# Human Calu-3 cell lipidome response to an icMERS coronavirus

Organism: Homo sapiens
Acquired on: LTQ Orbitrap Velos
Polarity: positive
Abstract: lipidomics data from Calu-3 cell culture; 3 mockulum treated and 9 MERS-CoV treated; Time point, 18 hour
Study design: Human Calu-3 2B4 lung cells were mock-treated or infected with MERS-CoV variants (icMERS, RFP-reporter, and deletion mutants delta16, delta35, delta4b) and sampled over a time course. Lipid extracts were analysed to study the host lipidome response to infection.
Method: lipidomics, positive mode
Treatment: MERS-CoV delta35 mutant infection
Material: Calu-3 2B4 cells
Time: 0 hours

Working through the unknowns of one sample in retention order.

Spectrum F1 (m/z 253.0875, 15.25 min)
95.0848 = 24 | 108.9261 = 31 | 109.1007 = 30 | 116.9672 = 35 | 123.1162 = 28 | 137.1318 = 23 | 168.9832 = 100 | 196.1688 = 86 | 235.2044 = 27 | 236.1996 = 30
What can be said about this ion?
By mass alone: 123.1162 C9H15+, 109.1007 C8H13+, 95.0848 C7H11+. No formula scored well. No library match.

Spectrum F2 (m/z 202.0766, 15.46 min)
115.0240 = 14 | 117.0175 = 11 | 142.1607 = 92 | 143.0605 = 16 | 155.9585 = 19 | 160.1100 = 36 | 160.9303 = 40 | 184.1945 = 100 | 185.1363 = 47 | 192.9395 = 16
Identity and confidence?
No formula scored well. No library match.

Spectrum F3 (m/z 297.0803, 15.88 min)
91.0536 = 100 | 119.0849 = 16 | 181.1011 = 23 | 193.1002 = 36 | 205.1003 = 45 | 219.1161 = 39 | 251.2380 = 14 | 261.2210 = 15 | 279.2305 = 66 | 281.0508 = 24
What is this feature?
By mass alone: 119.0849 C9H11+, 91.0536 C7H7+. Possible markers: 91.0536 (benzyl or tropylium). No formula scored well. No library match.

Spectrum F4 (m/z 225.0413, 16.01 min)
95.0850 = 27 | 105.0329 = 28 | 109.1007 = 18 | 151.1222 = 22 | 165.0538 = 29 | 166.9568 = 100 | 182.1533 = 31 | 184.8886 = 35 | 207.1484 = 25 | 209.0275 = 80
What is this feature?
No formula scored well. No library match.

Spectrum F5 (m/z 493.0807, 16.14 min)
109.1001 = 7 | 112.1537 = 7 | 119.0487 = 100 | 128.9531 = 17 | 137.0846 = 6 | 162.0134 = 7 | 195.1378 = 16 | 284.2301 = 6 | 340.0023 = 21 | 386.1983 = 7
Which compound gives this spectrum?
By mass alone: 109.1001 C8H13+. Formula candidates: C20H21N4O7S2+ 0.09. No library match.

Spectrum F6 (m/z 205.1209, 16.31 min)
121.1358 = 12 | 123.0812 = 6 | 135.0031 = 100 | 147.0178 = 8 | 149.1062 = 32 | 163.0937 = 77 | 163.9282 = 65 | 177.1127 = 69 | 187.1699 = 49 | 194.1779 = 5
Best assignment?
Ion formula C13H17O2+; adduct and structure open. A better scan would help confirm this. Some main peaks are unassigned, so the spectrum may be mixed.

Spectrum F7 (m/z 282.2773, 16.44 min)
97.1006 = 7 [C7H13+] | 111.1162 = 7 [C8H15+] | 114.0906 = 9 [C6H12NO+] | 227.0822 = 18 | 247.2417 = 9 [C18H31+ loss of H2O + NH3] | 248.2442 = 24 | 265.2512 = 9 [C18H33O+ loss of NH3] | 266.2548 = 21 | 267.0164 = 7 | 282.2780 = 100 [C18H36NO+ precursor]
Best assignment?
Ion formula C18H36NO+; adduct and structure open.

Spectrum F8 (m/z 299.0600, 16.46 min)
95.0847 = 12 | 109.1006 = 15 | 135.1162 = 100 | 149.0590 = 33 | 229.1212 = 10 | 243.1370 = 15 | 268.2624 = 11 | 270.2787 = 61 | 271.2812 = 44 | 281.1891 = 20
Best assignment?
By mass alone: 95.0847 C7H11+. No formula scored well. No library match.

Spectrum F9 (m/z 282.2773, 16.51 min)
95.0849 = 8 [C7H11+] | 97.1006 = 11 [C7H13+] | 111.1163 = 9 [C8H15+] | 114.0909 = 9 [C6H12NO+] | 128.1066 = 8 [C7H14NO+] | 135.1164 = 10 [C10H15+] | 149.1320 = 10 [C11H17+] | 247.2412 = 34 [C18H31+ loss of H2O + NH3] | 265.2519 = 31 [C18H33O+ loss of NH3] | 282.2780 = 100 [C18H36NO+ precursor]
Annotation?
Tentatively the lipid FA 18:1 amide (C18H35NO, [M+H]+).

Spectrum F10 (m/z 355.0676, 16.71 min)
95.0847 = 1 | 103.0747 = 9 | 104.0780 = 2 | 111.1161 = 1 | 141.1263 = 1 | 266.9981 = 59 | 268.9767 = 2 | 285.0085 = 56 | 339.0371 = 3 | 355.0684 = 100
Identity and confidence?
Likely siloxane background ion.

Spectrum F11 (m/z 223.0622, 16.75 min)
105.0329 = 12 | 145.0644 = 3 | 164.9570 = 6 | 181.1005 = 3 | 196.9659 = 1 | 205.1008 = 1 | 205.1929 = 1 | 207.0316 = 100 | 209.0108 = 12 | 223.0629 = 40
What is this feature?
Likely siloxane background ion.

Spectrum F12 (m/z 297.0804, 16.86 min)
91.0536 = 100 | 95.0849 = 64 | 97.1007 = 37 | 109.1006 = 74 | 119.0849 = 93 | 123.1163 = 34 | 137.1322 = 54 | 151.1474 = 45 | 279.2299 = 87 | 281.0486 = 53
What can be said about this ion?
By mass alone: 123.1163 C9H15+, 119.0849 C9H11+, 109.1006 C8H13+, 97.1007 C7H13+, 95.0849 C7H11+, 91.0536 C7H7+. Possible markers: 91.0536 (benzyl or tropylium). No formula scored well. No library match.

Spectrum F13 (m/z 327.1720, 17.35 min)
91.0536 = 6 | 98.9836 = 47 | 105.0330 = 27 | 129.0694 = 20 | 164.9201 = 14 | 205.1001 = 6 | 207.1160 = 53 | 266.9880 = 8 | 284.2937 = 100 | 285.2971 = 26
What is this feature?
Tentative composition C24H23O+.

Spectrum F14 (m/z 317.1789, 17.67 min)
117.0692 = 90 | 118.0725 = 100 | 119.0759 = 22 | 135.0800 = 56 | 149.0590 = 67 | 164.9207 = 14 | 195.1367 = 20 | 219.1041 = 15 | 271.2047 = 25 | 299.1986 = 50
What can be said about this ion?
By mass alone: 117.0692 C9H9+. No formula scored well. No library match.

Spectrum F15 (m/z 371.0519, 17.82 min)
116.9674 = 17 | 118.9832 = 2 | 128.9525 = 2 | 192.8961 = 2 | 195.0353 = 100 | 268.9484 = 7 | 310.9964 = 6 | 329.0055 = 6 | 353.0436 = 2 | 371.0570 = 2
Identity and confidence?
Likely metal adduct ion.

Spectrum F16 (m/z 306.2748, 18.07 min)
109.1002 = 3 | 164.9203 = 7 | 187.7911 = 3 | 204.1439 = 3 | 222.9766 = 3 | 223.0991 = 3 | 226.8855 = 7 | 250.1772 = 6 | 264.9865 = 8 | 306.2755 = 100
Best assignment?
Ion formula C18H37NNaO+; adduct and structure open. Another ion of the same compound would help confirm this.

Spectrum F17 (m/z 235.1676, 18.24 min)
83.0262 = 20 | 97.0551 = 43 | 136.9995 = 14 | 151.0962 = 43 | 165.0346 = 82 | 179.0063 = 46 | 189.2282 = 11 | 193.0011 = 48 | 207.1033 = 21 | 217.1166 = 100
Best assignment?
Ion formula C15H23O2+; adduct and structure open. A better scan would help confirm this. Some main peaks are unassigned, so the spectrum may be mixed.

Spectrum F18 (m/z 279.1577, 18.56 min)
95.0848 = 34 [C7H11+] | 107.0848 = 20 [C8H11+] | 109.1006 = 35 [C8H13+] | 121.1004 = 20 [C9H13+] | 123.0803 = 20 [C8H11O+] | 149.0231 = 100 [C8H5O3+] | 149.1328 = 23 [C11H17+] | 243.2101 = 23 | 261.2200 = 44 | 262.2234 = 19
Best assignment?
Likely formula C16H22O4 ([M+H]+, ion C16H23O4+). Likely class: Benzene and substituted derivatives.

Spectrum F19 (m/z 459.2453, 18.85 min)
146.9813 = 16 [C2H5NaO4P+] | 313.2725 = 12 [C19H37O3+] | 335.2521 = 1 | 403.2021 = 2 | 415.2193 = 2 [C19H37NaO6P+ loss of C2H4O] | 459.2460 = 100 [C21H41NaO7P+ precursor]
Best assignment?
Tentatively C=COP(=O)(O)OCC(O)COC(=O)CCCCCCCCCCCCCCC or a related isomer (C21H41O7P, [M+Na]+). Likely class: Glycerophospholipids.
Candidates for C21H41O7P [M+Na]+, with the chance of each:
- 0.25 C=COP(=O)(O)OCC(O)COC(=O)CCCCCCCCCCCCCCC
- 0.10 CCCCCCCCCCCCCCCC(=O)OCC(O)COP1(=O)OCCO1 (in silico)
- 0.65 other

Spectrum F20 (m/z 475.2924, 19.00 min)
100.1114 = 8 | 209.1507 = 5 | 251.0446 = 6 | 307.1082 = 43 [C16H20O4P+] | 321.2744 = 20 | 363.1706 = 100 [C20H28O4P+] | 363.2728 = 62 | 376.2584 = 12 | 419.2315 = 9 [C24H36O4P+ loss of C4H8] | 460.3739 = 12
What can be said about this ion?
Tentatively bis(2,4-ditert-butylphenyl) hydrogen phosphate, CC(C)(C)c1ccc(OP(=O)(O)Oc2ccc(C(C)(C)C)cc2C(C)(C)C)c(C(C)(C)C)c1 (C28H43O4P, [M+H]+). Likely class: Organic phosphoric acids and derivatives. A better scan would help confirm this.
Candidates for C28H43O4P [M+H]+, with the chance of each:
- 0.52 bis(2,4-ditert-butylphenyl) hydrogen phosphate, CC(C)(C)c1ccc(OP(=O)(O)Oc2ccc(C(C)(C)C)cc2C(C)(C)C)c(C(C)(C)C)c1
- 0.48 other

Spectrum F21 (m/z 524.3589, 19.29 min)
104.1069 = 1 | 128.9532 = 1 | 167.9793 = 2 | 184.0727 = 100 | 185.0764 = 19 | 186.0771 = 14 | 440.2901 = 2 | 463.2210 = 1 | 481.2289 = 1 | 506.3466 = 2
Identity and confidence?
Ion formula C26H53NO7P+; adduct and structure open. Likely class: Glycerophospholipids. The selected precursor is its M+2 isotope peak.

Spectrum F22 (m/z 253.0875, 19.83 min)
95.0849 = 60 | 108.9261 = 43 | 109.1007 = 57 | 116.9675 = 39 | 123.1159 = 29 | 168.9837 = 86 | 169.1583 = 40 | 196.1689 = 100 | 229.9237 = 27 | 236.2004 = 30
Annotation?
By mass alone: 123.1159 C9H15+, 109.1007 C8H13+, 95.0849 C7H11+. No formula scored well. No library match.

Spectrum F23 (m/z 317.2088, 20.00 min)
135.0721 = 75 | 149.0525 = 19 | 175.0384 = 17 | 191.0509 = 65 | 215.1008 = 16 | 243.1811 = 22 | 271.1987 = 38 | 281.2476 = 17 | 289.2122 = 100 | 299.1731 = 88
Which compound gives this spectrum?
Tentative composition C20H29O3+. Some main peaks are unassigned, so the spectrum may be mixed.

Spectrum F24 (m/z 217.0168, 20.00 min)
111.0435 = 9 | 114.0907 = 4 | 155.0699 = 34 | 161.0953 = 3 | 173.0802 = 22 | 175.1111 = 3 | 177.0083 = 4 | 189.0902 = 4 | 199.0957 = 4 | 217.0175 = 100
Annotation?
By mass alone: 111.0435 C6H7O2+. No formula scored well. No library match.

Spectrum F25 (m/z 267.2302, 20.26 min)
109.1007 = 21 [C8H13+] | 123.1164 = 24 [C9H15+] | 137.1320 = 47 [C10H17+] | 151.1477 = 24 [C11H19+] | 179.1424 = 23 [C12H19O+ loss of C5H12O] | 183.1372 = 77 [C11H19O2+ loss of C6H12] | 221.2255 = 23 [C16H29+ loss of CH2O2] | 224.9781 = 82 | 249.2203 = 75 [C17H29O+ loss of H2O] | 267.2303 = 100 [C17H31O2+ precursor]
Which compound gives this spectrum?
Likely formula C17H30O2 ([M+H]+, ion C17H31O2+).
Candidates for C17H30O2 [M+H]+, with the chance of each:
- 0.22 4-dodecyl-2-methyl-2H-furan-5-one, CCCCCCCCCCCCC1=CC(C)OC1=O
- 0.07 Capensifuranone, CCCC(C)CC(C)CC(C)C1OC(=O)C(C)=C1C
- 0.06 2-heptyl-4-hexyl-2H-furan-5-one, CCCCCCCC1C=C(CCCCCC)C(=O)O1
- 0.65 other

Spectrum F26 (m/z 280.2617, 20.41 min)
95.0849 = 4 [C7H11+] | 97.1006 = 3 [C7H13+] | 109.1008 = 4 [C8H13+] | 123.1162 = 4 [C9H15+] | 165.1633 = 4 [C12H21+] | 179.1789 = 3 [C13H23+] | 245.2255 = 23 [C18H29+ loss of H2O + NH3] | 262.2524 = 4 [C18H32N+ loss of H2O] | 263.2360 = 36 [C18H31O+ loss of NH3] | 280.2625 = 100 [C18H34NO+ precursor]
Which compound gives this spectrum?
Likely formula C18H33NO ([M+H]+, ion C18H34NO+). Likely class: Fatty Acyls.

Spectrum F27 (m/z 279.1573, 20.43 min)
95.0846 = 28 [C7H11+] | 109.1009 = 32 [C8H13+] | 121.1009 = 24 [C9H13+] | 123.1167 = 34 [C9H15+] | 125.1333 = 17 | 137.1320 = 21 [C10H17+] | 149.0228 = 100 [C8H5O3+] | 233.2273 = 24 | 251.1266 = 17 [C14H19O4+ loss of C2H4] | 261.2193 = 72
Best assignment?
Likely formula C16H22O4 ([M+H]+, ion C16H23O4+). Likely class: Benzene and substituted derivatives.
Candidates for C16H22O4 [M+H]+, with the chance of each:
- 0.30 Dibutyl phthalate, CCCCOC(=O)c1ccccc1C(=O)OCCCC
- 0.10 Diisobutyl phthalate, CC(C)COC(=O)c1ccccc1C(=O)OCC(C)C
- 0.04 MEHP, CCCCC(CC)COC(=O)c1ccccc1C(=O)O
- 0.56 other

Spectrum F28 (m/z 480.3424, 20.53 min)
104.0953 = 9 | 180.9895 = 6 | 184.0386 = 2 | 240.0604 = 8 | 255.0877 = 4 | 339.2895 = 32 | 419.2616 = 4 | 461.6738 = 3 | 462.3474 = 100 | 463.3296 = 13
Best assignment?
Ion formula C24H51NO6P+; adduct and structure open. A better scan would help confirm this. Some main peaks are unassigned, so the spectrum may be mixed.

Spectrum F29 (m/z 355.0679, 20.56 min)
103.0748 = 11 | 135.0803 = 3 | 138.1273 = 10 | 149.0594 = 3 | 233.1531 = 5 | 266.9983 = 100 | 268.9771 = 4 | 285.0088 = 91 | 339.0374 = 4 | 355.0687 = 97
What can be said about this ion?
Likely siloxane background ion.

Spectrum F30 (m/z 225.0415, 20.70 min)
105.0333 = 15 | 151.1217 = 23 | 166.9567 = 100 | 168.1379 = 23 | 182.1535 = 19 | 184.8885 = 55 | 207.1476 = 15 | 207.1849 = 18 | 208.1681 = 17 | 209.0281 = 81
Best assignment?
No formula scored well. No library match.

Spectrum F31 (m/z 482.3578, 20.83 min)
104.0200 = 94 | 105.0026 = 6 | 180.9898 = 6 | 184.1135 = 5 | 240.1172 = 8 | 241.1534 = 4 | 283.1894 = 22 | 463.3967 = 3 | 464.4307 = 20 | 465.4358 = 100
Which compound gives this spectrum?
Ion formula C24H53NO6P+; adduct and structure open. A better scan would help confirm this.

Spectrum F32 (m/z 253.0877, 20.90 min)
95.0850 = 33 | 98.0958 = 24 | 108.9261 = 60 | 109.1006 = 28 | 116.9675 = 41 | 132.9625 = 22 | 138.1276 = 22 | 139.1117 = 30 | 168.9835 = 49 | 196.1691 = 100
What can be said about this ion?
By mass alone: 139.1117 C9H15O+, 109.1006 C8H13+, 95.0850 C7H11+. No formula scored well. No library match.

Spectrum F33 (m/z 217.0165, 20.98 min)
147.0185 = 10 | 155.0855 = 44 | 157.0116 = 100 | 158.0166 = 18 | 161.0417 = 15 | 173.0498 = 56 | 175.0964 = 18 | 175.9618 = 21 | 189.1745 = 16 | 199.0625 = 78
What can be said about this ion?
No formula scored well. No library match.

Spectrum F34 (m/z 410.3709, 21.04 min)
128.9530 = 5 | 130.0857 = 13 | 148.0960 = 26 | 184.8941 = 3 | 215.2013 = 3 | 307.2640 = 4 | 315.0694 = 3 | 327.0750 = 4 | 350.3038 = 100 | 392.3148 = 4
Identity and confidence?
By mass alone: 148.0960 C6H14NO3+, 130.0857 C6H12NO2+. No formula scored well. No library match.
